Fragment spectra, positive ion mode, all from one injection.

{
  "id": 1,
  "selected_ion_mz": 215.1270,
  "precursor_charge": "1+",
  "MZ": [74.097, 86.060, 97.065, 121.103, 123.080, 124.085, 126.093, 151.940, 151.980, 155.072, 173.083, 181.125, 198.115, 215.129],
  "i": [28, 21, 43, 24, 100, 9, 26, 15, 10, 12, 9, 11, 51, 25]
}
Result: Best ion formula, uncertain: C11H19O4+. This scan alone may not settle the call. Observed at 3.1 min.

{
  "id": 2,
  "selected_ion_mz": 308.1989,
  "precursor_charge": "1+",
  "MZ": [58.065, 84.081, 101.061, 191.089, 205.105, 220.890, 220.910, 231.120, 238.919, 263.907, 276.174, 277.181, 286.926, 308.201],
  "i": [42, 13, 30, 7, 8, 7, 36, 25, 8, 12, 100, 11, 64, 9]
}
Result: Mass differences fit CH4O to 276.174. By mass alone: 84.081 C5H10N+, 58.065 C3H8N+. Observed at 3.2 min.

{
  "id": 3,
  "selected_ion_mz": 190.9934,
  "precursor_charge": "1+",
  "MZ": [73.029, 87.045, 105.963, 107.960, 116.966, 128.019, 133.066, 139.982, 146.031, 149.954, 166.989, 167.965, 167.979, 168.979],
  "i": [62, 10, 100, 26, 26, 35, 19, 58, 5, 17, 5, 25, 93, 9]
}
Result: Reads as inorganic or metal-containing ion. Observed at 3.2 min.

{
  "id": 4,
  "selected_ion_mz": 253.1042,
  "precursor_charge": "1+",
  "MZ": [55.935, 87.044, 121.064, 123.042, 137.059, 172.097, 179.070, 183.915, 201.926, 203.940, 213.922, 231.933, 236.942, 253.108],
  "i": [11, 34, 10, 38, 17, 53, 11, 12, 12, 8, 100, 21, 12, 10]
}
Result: Mass differences fit C5H8O4 to 121.064. By mass alone: 87.044 C4H7O2+. Observed at 3.3 min.

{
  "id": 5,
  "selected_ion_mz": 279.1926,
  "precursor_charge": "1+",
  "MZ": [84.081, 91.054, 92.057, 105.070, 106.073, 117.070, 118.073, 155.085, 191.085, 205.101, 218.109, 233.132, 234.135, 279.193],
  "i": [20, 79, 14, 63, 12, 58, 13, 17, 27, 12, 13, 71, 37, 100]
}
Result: Mass differences fit C2H7N to 234.135. By mass alone: 84.081 C5H10N+. Observed at 3.5 min.

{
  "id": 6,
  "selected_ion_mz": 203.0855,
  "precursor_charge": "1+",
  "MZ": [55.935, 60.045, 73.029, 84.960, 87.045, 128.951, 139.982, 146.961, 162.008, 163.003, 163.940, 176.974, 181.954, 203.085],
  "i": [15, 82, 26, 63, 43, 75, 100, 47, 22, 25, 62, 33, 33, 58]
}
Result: By mass alone: 87.045 C4H7O2+, 73.029 C3H5O2+, 60.045 C2H6NO+. Observed at 3.6 min.

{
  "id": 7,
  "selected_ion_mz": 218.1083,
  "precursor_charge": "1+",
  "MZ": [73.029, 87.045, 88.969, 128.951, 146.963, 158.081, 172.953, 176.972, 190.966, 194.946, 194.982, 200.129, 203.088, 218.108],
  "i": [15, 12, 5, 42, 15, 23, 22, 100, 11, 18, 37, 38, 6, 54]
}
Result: No confident match or formula. Observed at 3.6 min.

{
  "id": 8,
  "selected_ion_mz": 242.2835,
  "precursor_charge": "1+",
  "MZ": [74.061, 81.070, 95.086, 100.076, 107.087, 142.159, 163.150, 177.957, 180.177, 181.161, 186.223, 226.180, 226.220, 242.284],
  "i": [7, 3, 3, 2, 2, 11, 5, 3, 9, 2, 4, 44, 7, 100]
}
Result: Ion formula C16H36N+; adduct and structure open. This scan alone may not settle the call. Observed at 3.7 min.

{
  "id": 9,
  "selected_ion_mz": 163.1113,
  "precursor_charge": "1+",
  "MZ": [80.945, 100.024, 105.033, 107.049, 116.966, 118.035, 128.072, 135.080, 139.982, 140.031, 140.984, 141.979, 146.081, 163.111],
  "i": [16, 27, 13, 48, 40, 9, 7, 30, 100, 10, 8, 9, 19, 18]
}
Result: Ion formula C11H15O+; adduct and structure open. Some main peaks are unassigned, so the spectrum may be mixed. Observed at 3.7 min.

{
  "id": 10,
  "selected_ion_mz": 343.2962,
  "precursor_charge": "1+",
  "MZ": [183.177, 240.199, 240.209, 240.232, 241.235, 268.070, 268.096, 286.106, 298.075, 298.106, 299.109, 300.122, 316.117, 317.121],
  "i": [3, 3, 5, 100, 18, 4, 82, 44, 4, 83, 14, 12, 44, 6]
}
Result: Ion formula C19H39N2O3+; adduct and structure open. This scan alone may not settle the call. Some main peaks are unassigned, so the spectrum may be mixed. Observed at 4.2 min.

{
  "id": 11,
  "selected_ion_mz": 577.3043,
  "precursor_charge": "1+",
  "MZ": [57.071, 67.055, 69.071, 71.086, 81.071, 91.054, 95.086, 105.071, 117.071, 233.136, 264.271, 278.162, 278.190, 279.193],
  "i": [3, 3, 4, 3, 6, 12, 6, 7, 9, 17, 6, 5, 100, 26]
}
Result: By mass alone: 95.086 C7H11+, 81.071 C6H9+. Observed at 4.2 min.

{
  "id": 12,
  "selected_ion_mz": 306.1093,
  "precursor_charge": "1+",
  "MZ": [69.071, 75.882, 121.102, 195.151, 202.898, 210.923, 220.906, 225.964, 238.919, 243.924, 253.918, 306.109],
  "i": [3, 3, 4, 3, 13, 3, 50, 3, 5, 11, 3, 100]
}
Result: By mass alone: 121.102 C9H13+, 69.071 C5H9+. Observed at 4.3 min.

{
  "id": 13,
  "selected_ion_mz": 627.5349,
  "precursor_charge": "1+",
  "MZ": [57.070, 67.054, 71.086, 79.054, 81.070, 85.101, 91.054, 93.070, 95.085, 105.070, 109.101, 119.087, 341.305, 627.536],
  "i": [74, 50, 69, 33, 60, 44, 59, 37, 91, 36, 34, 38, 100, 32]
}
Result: Best ion formula, uncertain: C41H71O4+. Observed at 4.4 min.
Annotated peaks: m/z 57.070 C4H9+ | m/z 67.054 C5H7+ | m/z 71.086 C5H11+ | m/z 79.054 C6H7+ | m/z 81.070 C6H9+ | m/z 85.101 C6H13+ | m/z 91.054 C7H7+ | m/z 93.070 C7H9+ | m/z 95.085 C7H11+ | m/z 105.070 C8H9+ | m/z 109.101 C8H13+ | m/z 119.087 C9H11+ | m/z 341.305 C21H41O3+ | m/z 627.536 C41H71O4+ precursor

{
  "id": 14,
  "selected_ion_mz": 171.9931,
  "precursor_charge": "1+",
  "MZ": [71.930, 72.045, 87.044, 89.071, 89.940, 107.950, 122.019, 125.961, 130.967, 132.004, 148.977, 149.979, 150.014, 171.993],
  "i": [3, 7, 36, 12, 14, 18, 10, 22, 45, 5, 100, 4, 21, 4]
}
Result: Reads as inorganic or metal-containing ion. Observed at 4.7 min.

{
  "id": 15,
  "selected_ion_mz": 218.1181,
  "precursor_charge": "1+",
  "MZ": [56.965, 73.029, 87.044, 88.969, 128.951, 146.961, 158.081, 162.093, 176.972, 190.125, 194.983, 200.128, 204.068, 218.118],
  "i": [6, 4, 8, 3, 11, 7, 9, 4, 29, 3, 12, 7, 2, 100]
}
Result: By mass alone: 87.044 C4H7O2+, 73.029 C3H5O2+. Observed at 4.7 min.

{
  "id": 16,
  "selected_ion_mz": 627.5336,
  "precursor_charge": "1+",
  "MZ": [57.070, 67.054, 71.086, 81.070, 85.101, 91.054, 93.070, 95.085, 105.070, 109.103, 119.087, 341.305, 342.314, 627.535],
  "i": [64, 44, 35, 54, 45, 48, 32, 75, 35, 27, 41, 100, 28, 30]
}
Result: Best ion formula, uncertain: C41H71O4+. Observed at 4.8 min.
Annotated peaks: m/z 57.070 C4H9+ | m/z 67.054 C5H7+ | m/z 71.086 C5H11+ | m/z 81.070 C6H9+ | m/z 85.101 C6H13+ | m/z 91.054 C7H7+ | m/z 93.070 C7H9+ | m/z 95.085 C7H11+ | m/z 105.070 C8H9+ | m/z 109.103 C8H13+ | m/z 119.087 C9H11+ | m/z 341.305 C21H41O3+ | m/z 627.535 C41H71O4+ precursor

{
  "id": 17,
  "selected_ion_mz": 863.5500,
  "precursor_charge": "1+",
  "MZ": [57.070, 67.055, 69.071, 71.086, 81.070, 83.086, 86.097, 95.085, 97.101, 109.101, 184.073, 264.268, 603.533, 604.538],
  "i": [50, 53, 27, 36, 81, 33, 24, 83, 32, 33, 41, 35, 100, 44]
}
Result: By mass alone: 109.101 C8H13+, 97.101 C7H13+, 86.097 C5H12N+, 83.086 C6H11+, 81.070 C6H9+, 71.086 C5H11+, 69.071 C5H9+, 67.055 C5H7+, 57.070 C4H9+. Observed at 4.9 min.

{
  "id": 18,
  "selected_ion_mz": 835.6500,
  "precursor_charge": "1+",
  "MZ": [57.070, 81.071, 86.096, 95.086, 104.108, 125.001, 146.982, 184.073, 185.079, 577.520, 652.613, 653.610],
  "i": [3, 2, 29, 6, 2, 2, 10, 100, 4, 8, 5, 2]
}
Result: By mass alone: 95.086 C7H11+, 86.096 C5H12N+. Observed at 4.9 min.

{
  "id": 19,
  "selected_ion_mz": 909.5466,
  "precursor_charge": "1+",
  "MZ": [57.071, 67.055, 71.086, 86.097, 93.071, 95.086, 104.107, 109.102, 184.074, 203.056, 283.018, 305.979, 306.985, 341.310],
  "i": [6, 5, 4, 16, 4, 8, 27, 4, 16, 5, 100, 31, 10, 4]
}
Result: By mass alone: 104.107 C5H14NO+, 95.086 C7H11+, 86.097 C5H12N+, 57.071 C4H9+. Observed at 4.9 min.

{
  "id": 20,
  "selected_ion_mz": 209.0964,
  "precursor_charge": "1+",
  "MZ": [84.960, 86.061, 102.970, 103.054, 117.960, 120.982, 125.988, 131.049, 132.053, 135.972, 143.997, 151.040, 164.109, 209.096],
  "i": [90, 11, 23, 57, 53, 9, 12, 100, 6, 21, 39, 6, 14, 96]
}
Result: Ion C15H13O+, likely [M+H]+ of C15H12O; structure open. Observed at 5.0 min.

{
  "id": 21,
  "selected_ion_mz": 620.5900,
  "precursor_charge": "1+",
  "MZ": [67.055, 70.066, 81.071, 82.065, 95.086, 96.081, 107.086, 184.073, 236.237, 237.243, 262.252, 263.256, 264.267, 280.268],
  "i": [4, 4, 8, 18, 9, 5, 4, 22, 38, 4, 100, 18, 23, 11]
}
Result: By mass alone: 96.081 C6H10N+, 95.086 C7H11+, 82.065 C5H8N+, 81.071 C6H9+. Observed at 5.0 min.

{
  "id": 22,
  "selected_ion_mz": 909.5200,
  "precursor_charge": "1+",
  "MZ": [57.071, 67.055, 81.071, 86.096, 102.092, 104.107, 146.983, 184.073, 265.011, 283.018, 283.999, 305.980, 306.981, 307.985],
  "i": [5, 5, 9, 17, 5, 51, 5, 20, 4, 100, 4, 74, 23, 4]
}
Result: By mass alone: 104.107 C5H14NO+, 86.096 C5H12N+, 81.071 C6H9+, 67.055 C5H7+, 57.071 C4H9+. Observed at 5.0 min.

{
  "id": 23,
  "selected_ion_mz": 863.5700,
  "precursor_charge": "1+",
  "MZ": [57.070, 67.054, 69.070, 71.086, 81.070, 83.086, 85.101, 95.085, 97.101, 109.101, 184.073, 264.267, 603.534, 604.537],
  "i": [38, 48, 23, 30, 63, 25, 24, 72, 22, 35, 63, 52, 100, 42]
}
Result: By mass alone: 97.101 C7H13+, 85.101 C6H13+, 83.086 C6H11+, 81.070 C6H9+, 71.086 C5H11+, 69.070 C5H9+, 67.054 C5H7+, 57.070 C4H9+. Observed at 5.0 min.

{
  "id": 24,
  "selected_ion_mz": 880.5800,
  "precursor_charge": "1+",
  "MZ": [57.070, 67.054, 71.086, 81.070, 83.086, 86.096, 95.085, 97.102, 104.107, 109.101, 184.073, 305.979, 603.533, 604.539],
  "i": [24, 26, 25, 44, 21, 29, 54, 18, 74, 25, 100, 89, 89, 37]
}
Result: By mass alone: 104.107 C5H14NO+, 97.102 C7H13+, 86.096 C5H12N+, 83.086 C6H11+, 71.086 C5H11+, 67.054 C5H7+, 57.070 C4H9+. Observed at 5.1 min.

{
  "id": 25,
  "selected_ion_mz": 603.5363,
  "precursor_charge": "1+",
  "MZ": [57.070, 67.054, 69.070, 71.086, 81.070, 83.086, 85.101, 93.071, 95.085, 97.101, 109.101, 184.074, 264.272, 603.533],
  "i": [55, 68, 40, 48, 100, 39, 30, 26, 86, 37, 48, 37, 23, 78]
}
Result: Formula candidates: C39H71O4+, score 0.55. If right, neutral C39H70O4, [M+H]+. Under C39H71O4+: assigned ions: 109.101 C8H13+, 97.101 C7H13+, 95.085 C7H11+, 93.071 C7H9+, 85.101 C6H13+, 83.086 C6H11+, 81.070 C6H9+, 71.086 C5H11+, 69.070 C5H9+, 67.054 C5H7+, 57.070 C4H9+. Observed at 5.1 min.

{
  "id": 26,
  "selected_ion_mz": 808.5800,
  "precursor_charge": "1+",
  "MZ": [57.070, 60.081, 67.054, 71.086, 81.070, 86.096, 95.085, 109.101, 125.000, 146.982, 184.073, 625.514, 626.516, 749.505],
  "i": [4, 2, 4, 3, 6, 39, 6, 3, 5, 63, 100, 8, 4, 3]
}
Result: Best ion formula, uncertain: C44H84NNaO8P+. Observed at 5.1 min.
Annotated peaks: m/z 81.070 C6H9+ | m/z 86.096 C5H12N+ | m/z 95.085 C7H11+ | m/z 146.982 C2H5NaO4P+

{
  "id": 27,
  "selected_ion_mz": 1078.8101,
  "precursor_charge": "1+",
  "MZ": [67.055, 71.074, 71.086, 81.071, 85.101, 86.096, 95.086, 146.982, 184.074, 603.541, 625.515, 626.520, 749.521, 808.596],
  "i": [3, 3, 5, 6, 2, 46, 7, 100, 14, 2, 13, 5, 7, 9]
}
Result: By mass alone: 95.086 C7H11+, 86.096 C5H12N+, 81.071 C6H9+, 71.086 C5H11+. Observed at 5.1 min.

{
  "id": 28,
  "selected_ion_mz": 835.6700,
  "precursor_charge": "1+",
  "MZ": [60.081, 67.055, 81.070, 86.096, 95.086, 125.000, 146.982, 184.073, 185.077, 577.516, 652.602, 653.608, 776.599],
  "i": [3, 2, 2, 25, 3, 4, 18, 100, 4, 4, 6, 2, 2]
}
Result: Best ion formula, uncertain: C47H93N2NaO6P+. Likely class: Sphingolipids. This scan alone may not settle the call. Observed at 5.2 min.
Annotated peaks: m/z 86.096 C5H12N+

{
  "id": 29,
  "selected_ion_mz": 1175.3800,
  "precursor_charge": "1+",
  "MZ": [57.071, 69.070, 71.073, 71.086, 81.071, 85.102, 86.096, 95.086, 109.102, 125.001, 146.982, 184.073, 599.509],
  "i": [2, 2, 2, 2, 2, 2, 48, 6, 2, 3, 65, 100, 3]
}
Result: By mass alone: 95.086 C7H11+, 86.096 C5H12N+. Observed at 5.2 min.

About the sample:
Acquired on: Q Exactive
Preparation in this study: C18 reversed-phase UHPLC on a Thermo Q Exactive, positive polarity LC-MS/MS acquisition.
Run type: standard
Method: C18 RP-UHPLC, positive mode, Q Exactive
Title: ONR HumanStudy
